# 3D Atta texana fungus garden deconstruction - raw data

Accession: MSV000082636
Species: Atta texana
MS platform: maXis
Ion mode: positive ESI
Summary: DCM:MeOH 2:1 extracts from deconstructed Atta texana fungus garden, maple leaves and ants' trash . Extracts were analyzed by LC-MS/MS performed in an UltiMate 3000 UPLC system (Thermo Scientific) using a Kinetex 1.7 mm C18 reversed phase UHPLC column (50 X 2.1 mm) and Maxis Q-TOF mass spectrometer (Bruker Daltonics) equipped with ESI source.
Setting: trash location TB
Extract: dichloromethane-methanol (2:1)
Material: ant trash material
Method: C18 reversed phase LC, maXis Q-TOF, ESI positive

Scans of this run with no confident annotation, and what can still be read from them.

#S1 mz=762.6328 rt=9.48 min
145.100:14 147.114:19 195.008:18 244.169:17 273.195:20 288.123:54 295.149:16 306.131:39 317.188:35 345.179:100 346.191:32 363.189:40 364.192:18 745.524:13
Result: By mass alone: 145.100 C11H13+.

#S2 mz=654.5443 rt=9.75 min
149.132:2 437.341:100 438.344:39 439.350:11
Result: Ion formula probably C42H72NO4+. This scan alone may not settle the call. Estimated probability 0.76.
Peaks: 437.341 C30H45O2+

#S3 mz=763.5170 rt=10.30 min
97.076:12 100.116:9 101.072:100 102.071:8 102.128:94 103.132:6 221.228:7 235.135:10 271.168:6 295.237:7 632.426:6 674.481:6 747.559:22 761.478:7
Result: By mass alone: 102.128 C6H16N+, 97.076 C5H9N2+.

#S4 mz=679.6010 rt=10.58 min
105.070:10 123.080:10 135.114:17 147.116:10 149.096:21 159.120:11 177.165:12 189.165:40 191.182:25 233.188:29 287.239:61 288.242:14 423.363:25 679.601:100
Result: Ion formula probably C46H79O3+.

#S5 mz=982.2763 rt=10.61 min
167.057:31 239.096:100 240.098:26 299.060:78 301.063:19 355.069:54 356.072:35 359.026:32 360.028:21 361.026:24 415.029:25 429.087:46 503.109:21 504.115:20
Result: Likely siloxane background ion. Estimated probability 0.95.

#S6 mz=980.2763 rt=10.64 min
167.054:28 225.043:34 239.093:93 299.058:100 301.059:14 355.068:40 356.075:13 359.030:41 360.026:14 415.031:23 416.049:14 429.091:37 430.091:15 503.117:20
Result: Likely siloxane background ion. This scan alone may not settle the call. Estimated probability 0.93.

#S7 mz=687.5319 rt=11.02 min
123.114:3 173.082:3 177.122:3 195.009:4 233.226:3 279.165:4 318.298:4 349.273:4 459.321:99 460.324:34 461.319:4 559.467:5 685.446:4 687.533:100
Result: C44H72NaO4+; most likely C44H72O4 as [M+Na]+. No structure assigned. This ion alone may not settle the call. Estimated probability 0.70.
Peaks: 459.321 C30H44NaO2+; 559.467 C34H64NaO4+; 687.533 C44H72NaO4+ precursor

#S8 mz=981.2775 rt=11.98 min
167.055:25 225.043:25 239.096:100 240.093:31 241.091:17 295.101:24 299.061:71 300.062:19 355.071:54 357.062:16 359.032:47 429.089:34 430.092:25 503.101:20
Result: Likely siloxane background ion. Estimated probability 0.95.

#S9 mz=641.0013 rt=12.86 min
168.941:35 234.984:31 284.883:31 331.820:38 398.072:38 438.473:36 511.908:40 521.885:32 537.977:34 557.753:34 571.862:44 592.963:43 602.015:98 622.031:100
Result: Likely inorganic or metal-containing ion. Estimated probability 0.65.
